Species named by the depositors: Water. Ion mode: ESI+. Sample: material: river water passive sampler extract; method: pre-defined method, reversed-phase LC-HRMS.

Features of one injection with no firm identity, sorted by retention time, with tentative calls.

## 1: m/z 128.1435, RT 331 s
128.143	100	precursor
55.055	12	C4H7+ (loss of C4H11N)
58.066	12	C3H8N+ (loss of C5H10)
110.097	4
83.086	3	C6H11+ (loss of C2H7N)
86.097	2	C5H12N+ (loss of C3H6)
69.071	2	C5H9+ (loss of C3H9N)
58.029	2
98.985	1
100.113	1	C6H14N+ (loss of C2H4)
98.097	1	C6H12N+ (loss of C2H6)
72.082	1	C4H10N+ (loss of C4H8)
What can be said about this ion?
Likely formula C8H17N ([M+H]+, ion C8H18N+). (p = 0.85).
Structure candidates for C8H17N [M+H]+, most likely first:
N-ethylhex-2-en-1-amine, CCCC=CCNCC (0.21)
N-Ethyl-hexahydro-1H-azepine, CCN1CCCCCC1 (0.05)
N-Ethylcyclohexylamine, CCNC1CCCCC1 (0.03)
something else (0.71)

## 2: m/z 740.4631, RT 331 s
89.060	100	C4H9O2+ (piece *CCOCCO)
133.086	28	C6H13O3+ (piece *CCOCCOCCO)
87.045	19	C4H7O2+
740.465	12	precursor
131.070	3
177.112	2
723.439	2
Best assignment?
[M+NH4]+ of C32H66O17, probably HO-PEG16-OH, OCCOCCOCCOCCOCCOCCOCCOCCOCCOCCOCCOCCOCCOCCOCCOCCO. (p = 0.83).
Structure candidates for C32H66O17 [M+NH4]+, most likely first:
HO-PEG16-OH, OCCOCCOCCOCCOCCOCCOCCOCCOCCOCCOCCOCCOCCOCCOCCOCCO (0.83)
something else (0.17)

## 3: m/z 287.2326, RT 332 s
184.170	100	C11H22NO+ (piece *CCCNC(=O)CCCCCCC)
57.071	26	C4H9+ (piece *CCCC)
185.173	12
127.112	7	C8H15O+ (piece *C(=O)CCCCCCC)
58.066	2
Which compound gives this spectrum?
[M+H]+ of C15H30N2O3, probably carboxymethyl-dimethyl-[3-(octanoylamino)propyl]azanium, CCCCCCCC(=O)NCCC[N+](C)(C)CC(=O)[O-]. Class: Carboxylic acids and derivatives. (p = 0.72).
Structure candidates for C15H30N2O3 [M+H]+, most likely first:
carboxymethyl-dimethyl-[3-(octanoylamino)propyl]azanium, CCCCCCCC(=O)NCCC[N+](C)(C)CC(=O)[O-] (0.72)
something else (0.28)

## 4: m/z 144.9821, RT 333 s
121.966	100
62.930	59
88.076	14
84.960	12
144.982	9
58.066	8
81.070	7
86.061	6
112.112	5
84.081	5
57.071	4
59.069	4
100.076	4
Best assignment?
Likely iron adduct ion: FeC3H7NO2+. This scan alone may not settle the call. (p = 0.95)

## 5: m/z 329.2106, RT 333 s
329.211	100	precursor
98.985	56
311.200	19
91.055	16	C7H7+
81.071	16	C6H9+
100.113	14
93.070	14	C7H9+
105.070	14	C8H9+
107.086	14	C8H11+
79.055	13	C6H7+
95.086	8	C7H11+
271.170	8	C18H23O2+ (loss of C3H6O)
149.096	8	C10H13O+ (loss of C11H16O2)
287.164	7	C18H23O3+ (loss of C3H6)
55.055	7	C4H7+
286.157	7	C18H22O3+•
121.102	7	C9H13+
95.050	7	C6H7O+
67.055	6	C5H7+
123.044	6	C7H7O2+
121.065	5	C8H9O+
109.101	5	C8H13+
69.071	5	C5H9+
259.169	5	C17H23O2+ (loss of C4H6O)
145.101	5	C11H13+ (loss of C10H16O3)
125.096	5	C8H13O+
133.101	5	C10H13+ (loss of C11H16O3)
193.121	4
What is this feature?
Likely formula C21H28O3 ([M+H]+, ion C21H29O3+). Class: Benzopyrans. (p = 0.74).
Structure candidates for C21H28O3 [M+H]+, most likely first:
CCCCCc1cc(O)c2c(c1)OC(C)(C)C1=C2CC(C)CC1=O (0.11)
CCCCCc1cc(O)c2c(c1)OC(C)(C)C1=C2C(=O)C(C)CC1 (0.05)
something else (0.84)

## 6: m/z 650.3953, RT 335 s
650.396	100	precursor
89.060	94	C4H9O2+
87.045	43	C4H7O2+
133.086	35	C6H13O3+
615.354	20
113.060	19	C6H9O2+
73.029	8	C3H5O2+
69.034	4	C4H5O+
177.112	3
633.374	2
448.931	2
424.238	2
73.066	2
107.070	2
Annotation?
Likely formula C28H56O15 ([M+NH4]+, ion C28H60NO15+). (p = 0.88).
Structure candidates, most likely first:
COC(=O)CCOCCOCCOCCOCCOCCOCCOCCOCCOCCOCCOCCOCCO as [M+NH4]+ (0.24)
CC(=O)OCCOCCOCCOCCOCCOCCOCCOCCOCCOCCOCCOCCOCCO as [M+NH4]+ (0.09)
NOCCOCCOCCOCCOCCOCCOCCOCCOCCOCCOCCOCCOCCOCCO as [M+H]+ (0.07)
O=CCOCCOCCOCCOCCOCCOCCOCCOCCOCCOCCOCCOCCOCCO as [M+NH4]+ (in silico) (0.03)
something else (0.57)

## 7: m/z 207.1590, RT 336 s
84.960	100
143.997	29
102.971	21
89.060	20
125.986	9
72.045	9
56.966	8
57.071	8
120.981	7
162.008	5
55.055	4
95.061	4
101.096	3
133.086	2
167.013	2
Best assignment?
Ion formula probably C10H23O4+. The call may need more than this one scan. Much of the strong signal is not assigned to this ion.

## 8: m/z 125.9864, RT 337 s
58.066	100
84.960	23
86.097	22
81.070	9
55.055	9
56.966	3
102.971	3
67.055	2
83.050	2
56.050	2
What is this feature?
Unknown.

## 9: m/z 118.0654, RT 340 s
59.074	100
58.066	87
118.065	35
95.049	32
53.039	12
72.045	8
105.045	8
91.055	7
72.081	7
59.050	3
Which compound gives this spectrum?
The ion is C8H8N+.

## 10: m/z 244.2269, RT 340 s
244.227	100	precursor
55.055	29	C4H7+ (loss of C10H23NO2)
69.071	14	C5H9+ (loss of C9H21NO2)
56.050	6	C3H6N+ (loss of C11H24O2)
69.045	6
83.086	5	C6H11+ (loss of C8H19NO2)
67.055	5	C5H7+ (loss of C9H23NO2)
58.066	5	C3H8N+ (loss of C11H22O2)
57.071	5	C4H9+ (loss of C10H21NO2)
225.142	4
81.071	4	C6H9+ (loss of C8H21NO2)
55.019	4	C3H3O+ (loss of C11H27NO)
158.105	3
154.974	3
68.021	2
Best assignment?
Likely formula C14H29NO2 ([M+H]+, ion C14H30NO2+). (p = 0.71)

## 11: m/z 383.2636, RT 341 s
59.050	100	C3H7O+
57.034	92	C3H5O+
75.045	38	C3H7O2+
133.086	24	C6H13O3+
73.029	20	C3H5O2+
115.076	20	C6H11O2+
100.113	13
383.263	13	precursor
173.117	12	C9H17O3+
191.128	10	C9H19O4+ (loss of C9H20O4)
117.091	9	C6H13O2+
113.060	7	C6H9O2+
99.081	7	C6H11O+
69.071	7	C5H9+
97.065	6	C6H9O+
55.055	5	C4H7+
249.169	5	C12H25O5+ (loss of C6H14O3)
60.053	5
73.065	4	C4H9O+
What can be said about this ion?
Likely formula C18H38O8 ([M+H]+, ion C18H39O8+). Class: Organooxygen compounds. (p = 0.85)

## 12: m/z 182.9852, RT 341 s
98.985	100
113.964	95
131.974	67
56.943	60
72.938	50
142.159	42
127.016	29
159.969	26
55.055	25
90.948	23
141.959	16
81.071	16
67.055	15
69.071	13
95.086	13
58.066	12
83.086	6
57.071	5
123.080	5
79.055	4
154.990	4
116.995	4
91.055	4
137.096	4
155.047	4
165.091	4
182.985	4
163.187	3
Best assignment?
Likely inorganic or metal-containing ion. This scan alone may not settle the call. (p = 0.78)

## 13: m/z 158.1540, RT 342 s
158.154	100	precursor
126.128	66	C8H16N+ (loss of CH4O)
95.050	39
95.086	27	C7H11+ (loss of C2H9NO)
140.143	23	C9H18N+ (loss of H2O)
141.000	16
58.066	13	C3H8N+ (loss of C6H12O)
53.040	12	C4H5+ (loss of C5H15NO)
70.066	12	C4H8N+ (loss of C5H12O)
141.152	10
125.003	10
105.045	8
55.055	7	C4H7+ (loss of C5H13NO)
67.055	7	C5H7+ (loss of C4H13NO)
100.112	7	C6H14N+ (loss of C3H6O)
97.008	6
102.092	6	C5H12NO+ (loss of C4H8)
69.071	5	C5H9+ (loss of C4H11NO)
57.071	4	C4H9+ (loss of C5H11NO)
127.131	2
112.076	2
97.065	2
96.053	2
59.069	2
55.935	2
98.097	2
79.055	2
96.081	2
Best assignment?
Ion formula probably C9H20NO+. (p = 0.59)

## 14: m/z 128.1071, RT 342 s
128.107	100	precursor
55.055	19	C4H7+ (loss of C3H7NO)
58.066	17	C3H8N+ (loss of C4H6O)
110.097	7	C7H12N+ (loss of H2O)
83.086	5	C6H11+ (loss of CH3NO)
58.030	4	C2H4NO+ (loss of C5H10)
86.097	3	C5H12N+ (loss of C2H2O)
98.097	3	C6H12N+ (loss of CH2O)
100.113	3	C6H14N+ (loss of CO)
69.071	2	C5H9+ (loss of C2H5NO)
56.050	1	C3H6N+ (loss of C4H8O)
56.058	1
Which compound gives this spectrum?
Likely formula C7H13NO ([M+H]+, ion C7H14NO+). (p = 0.88).
Structure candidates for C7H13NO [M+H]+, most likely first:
azepane-1-carbaldehyde, O=CN1CCCCCC1 (0.07)
azocan-2-one, O=C1CCCCCCN1 (0.03)
something else (0.90)

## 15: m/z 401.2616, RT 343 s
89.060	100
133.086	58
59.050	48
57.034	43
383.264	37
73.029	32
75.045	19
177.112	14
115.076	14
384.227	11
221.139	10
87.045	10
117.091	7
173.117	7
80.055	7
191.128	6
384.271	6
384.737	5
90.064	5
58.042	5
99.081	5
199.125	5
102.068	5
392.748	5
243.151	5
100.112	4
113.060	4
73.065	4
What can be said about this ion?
By mass alone: 173.117 C9H17O3+, 133.086 C6H13O3+, 117.091 C6H13O2+, 115.076 C6H11O2+, 99.081 C6H11O+, 89.060 C4H9O2+, 87.045 C4H7O2+. Commonly read as 133.086 (polyethylene glycol unit), 89.060 (polyethylene glycol unit), though other structures fit.

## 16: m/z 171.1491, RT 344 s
67.055	100	C5H7+ (loss of C4H12N2O)
109.101	78	C8H13+ (loss of CH6N2O)
100.112	59	C6H14N+ (loss of C3H5NO)
55.055	59	C4H7+ (loss of C5H12N2O)
74.061	41	C3H8NO+ (loss of C6H11N)
72.045	25	C3H6NO+ (loss of C6H13N)
83.086	23	C6H11+ (loss of C3H8N2O)
171.149	20	precursor
126.092	20	C7H12NO+ (loss of C2H7N)
58.066	19	C3H8N+ (loss of C6H11NO)
89.072	13	C3H9N2O+ (loss of C6H10)
81.070	13	C6H9+ (loss of C3H10N2O)
99.081	11	C6H11O+ (loss of C3H8N2)
59.050	9	C3H7O+ (loss of C6H12N2)
95.086	9	C7H11+ (loss of C2H8N2O)
69.071	8	C5H9+ (loss of C4H10N2O)
88.953	8
97.101	7	C7H13+ (loss of C2H6N2O)
57.071	7	C4H9+ (loss of C5H10N2O)
71.050	5	C4H7O+ (loss of C5H12N2)
148.977	4
79.055	4	C6H7+ (loss of C3H12N2O)
57.034	4	C3H5O+ (loss of C6H14N2)
86.061	4	C4H8NO+ (loss of C5H11N)
146.961	4
130.017	4
125.096	4
93.058	4
What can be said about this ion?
Likely formula C9H18N2O ([M+H]+, ion C9H19N2O+). (p = 0.76)

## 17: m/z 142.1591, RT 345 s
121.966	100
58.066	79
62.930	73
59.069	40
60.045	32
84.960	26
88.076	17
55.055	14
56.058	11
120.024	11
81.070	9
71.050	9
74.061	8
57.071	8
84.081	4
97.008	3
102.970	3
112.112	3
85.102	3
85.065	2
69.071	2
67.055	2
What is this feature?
The ion is C9H20N+. This scan alone may not settle the call. Much of the strong signal is not assigned to this ion.

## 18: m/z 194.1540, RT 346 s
194.154	100	precursor
89.060	7
135.044	5
154.122	4	C9H16NO+ (loss of C3H4)
175.075	4
107.049	4	C7H7O+ (loss of C5H13N)
70.066	4	C4H8N+ (loss of C8H12O)
67.055	3	C5H7+ (loss of C7H13NO)
81.070	3	C6H9+ (loss of C6H11NO)
98.060	3	C5H8NO+ (loss of C7H12)
91.055	3	C7H7+ (loss of C5H13NO)
130.017	3
79.055	3	C6H7+ (loss of C6H13NO)
58.066	2	C3H8N+ (loss of C9H12O)
93.070	2	C7H9+ (loss of C5H11NO)
129.020	2
95.086	2	C7H11+ (loss of C5H9NO)
55.055	2	C4H7+ (loss of C8H13NO)
133.086	2
148.027	2
84.081	2	C5H10N+ (loss of C7H10O)
95.050	2	C6H7O+ (loss of C6H13N)
135.117	2	C10H15+ (loss of C2H5NO)
59.050	1	C3H7O+ (loss of C9H13N)
55.019	1	C3H3O+ (loss of C9H17N)
84.045	1	C4H6NO+ (loss of C8H14)
147.081	1
69.071	1	C5H9+ (loss of C7H11NO)
Best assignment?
Ion formula probably C12H20NO+. The call may need more than this one scan. (p = 0.83).
Structure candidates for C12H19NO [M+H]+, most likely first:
1-azatricyclo[7.3.1.05,13]tridecan-2-one, O=C1CCC2CCCC3CCCN1C32 (0.12)
something else (0.88)

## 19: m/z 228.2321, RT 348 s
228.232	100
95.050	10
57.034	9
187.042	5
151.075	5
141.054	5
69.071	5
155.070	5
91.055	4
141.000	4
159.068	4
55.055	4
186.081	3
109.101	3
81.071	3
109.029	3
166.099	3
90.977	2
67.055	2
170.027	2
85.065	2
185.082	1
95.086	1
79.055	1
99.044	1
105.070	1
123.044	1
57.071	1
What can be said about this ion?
Ion formula probably C14H30NO+. The call may need more than this one scan.
